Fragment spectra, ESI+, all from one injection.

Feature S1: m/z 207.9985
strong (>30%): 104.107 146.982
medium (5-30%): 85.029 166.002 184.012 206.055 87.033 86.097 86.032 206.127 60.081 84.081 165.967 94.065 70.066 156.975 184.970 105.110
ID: No confident match or formula. Elutes at 0.3 min.

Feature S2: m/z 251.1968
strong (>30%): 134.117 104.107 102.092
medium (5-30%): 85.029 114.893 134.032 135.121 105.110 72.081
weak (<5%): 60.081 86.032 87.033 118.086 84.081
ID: Composition C11H27N2O4+; not identified further. This scan alone may not settle the call. Estimated probability 0.92. Elutes at 0.3 min.
Ranked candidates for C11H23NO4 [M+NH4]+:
0.25 tert-butyl N,N-bis(2-methoxyethyl)carbamate, COCCN(CCOC)C(=O)OC(C)(C)C
0.75 something else
Peak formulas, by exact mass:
134.117 C6H16NO2+
104.107 C5H14NO+
102.092 C5H12NO+
85.029 C4H5O2+
72.081 C4H10N+
60.081 C3H10N+

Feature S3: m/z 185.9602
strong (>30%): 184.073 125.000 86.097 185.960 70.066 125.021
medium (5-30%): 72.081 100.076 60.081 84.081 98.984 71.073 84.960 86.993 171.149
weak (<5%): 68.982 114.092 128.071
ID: Unassigned. Elutes at 0.3 min.

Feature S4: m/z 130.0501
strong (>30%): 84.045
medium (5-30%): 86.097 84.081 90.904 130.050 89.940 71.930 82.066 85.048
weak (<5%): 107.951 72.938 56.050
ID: Likely Pyroglutamic acid, O=C1CCC(C(=O)O)N1 or a close isomer (C5H7NO3, [M+H]+). Estimated probability 0.77. Elutes at 0.2 min.
Ranked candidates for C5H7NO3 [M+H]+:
0.38 Pyroglutamic acid, O=C1CCC(C(=O)O)N1
0.03 4-hydroxy-2,3-dihydro-1H-pyrrole-2-carboxylic acid, O=C(O)C1CC(O)=CN1
0.59 something else
Peak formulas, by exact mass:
130.050 C5H8NO3+ (precursor)
84.045 C4H6NO+ loss of CH2O2

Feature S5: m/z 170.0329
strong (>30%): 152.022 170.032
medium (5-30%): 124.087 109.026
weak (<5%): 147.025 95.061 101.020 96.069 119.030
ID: Likely Creatine, CN(CC(=O)O)C(=N)N (C4H9N3O2, [M+K]+). Likely class: Carboxylic acids and derivatives. Another ion of the same compound would help confirm this. Estimated probability 0.74. Elutes at 0.3 min.
Peak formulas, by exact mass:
170.032 C4H9KN3O2+ (precursor)
152.022 C4H7KN3O+ loss of H2O

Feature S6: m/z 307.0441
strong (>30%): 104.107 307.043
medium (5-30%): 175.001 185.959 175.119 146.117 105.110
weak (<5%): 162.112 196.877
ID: Neutral losses: C5H8O4 to 175.001. By mass alone: 104.107 C5H14NO+. Elutes at 0.3 min.

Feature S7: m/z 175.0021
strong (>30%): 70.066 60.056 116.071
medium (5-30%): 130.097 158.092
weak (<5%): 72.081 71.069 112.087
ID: No annotation. Elutes at 0.3 min.

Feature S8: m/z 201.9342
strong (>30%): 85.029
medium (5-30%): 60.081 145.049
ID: Unknown. Elutes at 0.3 min.

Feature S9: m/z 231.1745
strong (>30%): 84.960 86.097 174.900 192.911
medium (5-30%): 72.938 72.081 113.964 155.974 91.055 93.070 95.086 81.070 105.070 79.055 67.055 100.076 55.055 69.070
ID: By mass alone: 105.070 C8H9+, 95.086 C7H11+, 93.070 C7H9+, 91.055 C7H7+, 81.070 C6H9+, 79.055 C6H7+, 69.070 C5H9+, 67.055 C5H7+, 55.055 C4H7+. Elutes at 0.2 min.

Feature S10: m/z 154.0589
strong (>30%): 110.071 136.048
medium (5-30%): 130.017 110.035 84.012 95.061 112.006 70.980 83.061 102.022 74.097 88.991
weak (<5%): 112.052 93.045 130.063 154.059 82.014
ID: Composition C4H9N3NaO2+; not identified further. Another ion of the same compound would help confirm this. Elutes at 0.3 min.

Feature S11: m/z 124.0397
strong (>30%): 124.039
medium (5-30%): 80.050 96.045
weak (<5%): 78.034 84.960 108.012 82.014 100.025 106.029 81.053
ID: Tentatively nicotinic acid, O=C(O)c1cccnc1 or a related isomer (C6H5NO2, [M+H]+). Estimated probability 0.68. Elutes at 0.3 min.
Ranked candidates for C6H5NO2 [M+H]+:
0.44 nicotinic acid, O=C(O)c1cccnc1
0.56 something else
Peak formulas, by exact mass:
124.039 C6H6NO2+ (precursor)
106.029 C6H4NO+ loss of H2O
96.045 C5H6NO+ loss of CO
80.050 C5H6N+ loss of CO2
78.034 C5H4N+ loss of CH2O2

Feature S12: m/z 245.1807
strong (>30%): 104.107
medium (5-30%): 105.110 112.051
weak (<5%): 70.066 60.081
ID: Unknown. Elutes at 0.3 min.

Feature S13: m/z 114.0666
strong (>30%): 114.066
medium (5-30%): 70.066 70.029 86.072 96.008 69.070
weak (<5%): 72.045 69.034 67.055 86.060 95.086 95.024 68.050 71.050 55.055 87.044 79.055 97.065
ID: Likely formula C4H7N3O ([M+H]+, ion C4H8N3O+). Elutes at 0.2 min.

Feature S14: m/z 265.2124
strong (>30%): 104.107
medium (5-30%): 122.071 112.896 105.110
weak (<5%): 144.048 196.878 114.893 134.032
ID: By mass alone: 122.071 C6H8N3+, 104.107 C5H14NO+. Candidate ion formulas, none certain: C12H29N2O4+ (score 0.19, explains 48%). Elutes at 0.3 min.

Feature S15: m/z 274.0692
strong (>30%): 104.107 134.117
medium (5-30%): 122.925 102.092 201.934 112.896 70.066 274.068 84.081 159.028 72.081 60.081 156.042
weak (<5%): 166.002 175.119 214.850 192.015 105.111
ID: By mass alone: 134.117 C6H16NO2+, 104.107 C5H14NO+, 102.092 C5H12NO+, 84.081 C5H10N+, 72.081 C4H10N+, 70.066 C4H8N+, 60.081 C3H10N+. Candidate ion formulas, none certain: C7H17NO8P+ (score 0.28, explains 59%). Elutes at 0.3 min.

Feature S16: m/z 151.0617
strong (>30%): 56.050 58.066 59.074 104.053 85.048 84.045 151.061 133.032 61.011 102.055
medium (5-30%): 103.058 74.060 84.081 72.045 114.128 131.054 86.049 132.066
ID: Best ion formula, uncertain: C6H7N4O+. This scan alone may not settle the call. Some main peaks are unassigned, so the spectrum may be mixed. Elutes at 0.2 min.

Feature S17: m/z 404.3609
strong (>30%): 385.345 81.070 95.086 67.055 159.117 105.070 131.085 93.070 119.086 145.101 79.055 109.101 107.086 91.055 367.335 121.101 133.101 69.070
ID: By mass alone: 159.117 C12H15+, 145.101 C11H13+, 133.101 C10H13+, 131.085 C10H11+, 121.101 C9H13+, 119.086 C9H11+, 109.101 C8H13+, 107.086 C8H11+, 105.070 C8H9+, 95.086 C7H11+, 93.070 C7H9+, 91.055 C7H7+, 81.070 C6H9+, 79.055 C6H7+, 69.070 C5H9+, 67.055 C5H7+. Elutes at 0.2 min.

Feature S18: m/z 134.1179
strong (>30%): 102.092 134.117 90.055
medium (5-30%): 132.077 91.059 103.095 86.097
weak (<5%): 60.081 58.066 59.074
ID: Likely formula C6H16NO2 ([M]+, ion C6H16NO2+). This scan alone may not settle the call. Estimated probability 0.70. Elutes at 0.3 min.
Ranked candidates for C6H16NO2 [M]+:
0.16 COC(O)C[N+](C)(C)C (in silico)
0.84 something else
Peak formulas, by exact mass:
134.117 C6H16NO2+ (precursor)
102.092 C5H12NO+ loss of CH4O
90.055 C3H8NO2+ loss of C3H8
86.097 C5H12N+ loss of CH4O2
60.081 C3H10N+ loss of C3H6O2

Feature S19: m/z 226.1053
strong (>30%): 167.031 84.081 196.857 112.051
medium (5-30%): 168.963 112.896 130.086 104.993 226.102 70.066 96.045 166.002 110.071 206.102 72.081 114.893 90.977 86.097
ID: [M+Na]+ of C9H17NO4; best candidate, uncertain: Acetylcarnitine, CC(=O)OC(CC(=O)O)C[N+](C)(C)C. Estimated probability 0.52. Elutes at 0.3 min.
Ranked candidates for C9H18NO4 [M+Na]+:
0.52 Acetylcarnitine, CC(=O)OC(CC(=O)O)C[N+](C)(C)C
0.48 something else
Peak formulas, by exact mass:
167.031 C6H8NaO4+ loss of C3H9N
130.086 C6H12NO2+ loss of C3H5NaO2
96.045 C5H6NO+
86.097 C5H12N+
84.081 C5H10N+
72.081 C4H10N+
70.066 C4H8N+

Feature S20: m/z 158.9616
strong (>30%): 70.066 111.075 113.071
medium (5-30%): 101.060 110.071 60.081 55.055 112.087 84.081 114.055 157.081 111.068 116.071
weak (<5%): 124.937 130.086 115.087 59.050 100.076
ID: No annotation. Elutes at 0.2 min.

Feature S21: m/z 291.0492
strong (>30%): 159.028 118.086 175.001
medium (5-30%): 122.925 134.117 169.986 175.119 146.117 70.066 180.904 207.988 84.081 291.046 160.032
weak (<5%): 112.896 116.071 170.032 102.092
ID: By mass alone: 84.081 C5H10N+, 70.066 C4H8N+. Elutes at 0.3 min.

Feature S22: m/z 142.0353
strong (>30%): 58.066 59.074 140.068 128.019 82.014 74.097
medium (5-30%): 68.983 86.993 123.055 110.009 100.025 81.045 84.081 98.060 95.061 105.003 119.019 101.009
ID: Neutral losses: CH4O to 110.009, C2H2O to 100.025, C2H4O2 to 82.014. Elutes at 0.3 min.

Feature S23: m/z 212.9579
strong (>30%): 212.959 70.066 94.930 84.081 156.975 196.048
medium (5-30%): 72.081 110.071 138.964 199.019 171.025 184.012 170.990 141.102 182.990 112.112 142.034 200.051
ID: No confident match or formula. Elutes at 0.3 min.

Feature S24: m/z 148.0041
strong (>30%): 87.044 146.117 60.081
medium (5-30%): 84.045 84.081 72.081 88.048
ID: Best ion formula, uncertain: C2H7NNaO3S+. Another ion of the same compound would help confirm this. Some main peaks are unassigned, so the spectrum may be mixed. Elutes at 0.3 min.

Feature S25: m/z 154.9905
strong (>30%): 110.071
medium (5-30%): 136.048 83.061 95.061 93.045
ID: Likely inorganic or metal-containing ion. This scan alone may not settle the call. Estimated probability 0.69. Elutes at 0.2 min.

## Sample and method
Sample origin: Mus musculus
Instrument: Q Exactive Plus
Time: 10 days of treatment
Intestine segment position: B
Treatment: carnitine
Health: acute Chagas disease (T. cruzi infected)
Material: large intestine tissue
Project: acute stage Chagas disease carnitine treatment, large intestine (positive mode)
